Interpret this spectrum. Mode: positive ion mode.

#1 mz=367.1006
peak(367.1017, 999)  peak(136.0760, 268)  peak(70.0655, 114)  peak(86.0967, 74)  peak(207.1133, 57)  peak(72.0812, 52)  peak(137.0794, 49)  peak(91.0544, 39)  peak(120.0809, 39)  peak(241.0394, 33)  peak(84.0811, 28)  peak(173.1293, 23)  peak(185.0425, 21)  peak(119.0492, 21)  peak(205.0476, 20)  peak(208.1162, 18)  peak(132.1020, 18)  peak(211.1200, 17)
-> By mass alone: 136.0760 C8H10NO+, 132.1020 C6H14NO2+, 120.0809 C8H10N+, 91.0544 C7H7+, 86.0967 C5H12N+, 84.0811 C5H10N+, 72.0812 C4H10N+, 70.0655 C4H8N+. Often a marker: 136.0760 (tyrosine immonium), 86.0967 (leucine or isoleucine immonium), 70.0655 (proline immonium); isomers are possible. No formula scored well. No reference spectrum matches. RT = 7.9 min

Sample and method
Organism or sample type: Solanum lycopersicum
MS platform: Q Exactive
Material: Skin
Method: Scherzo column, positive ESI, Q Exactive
Extract: methanol-water (1:1)
Data set: Tomato Endophyte Positive Mode
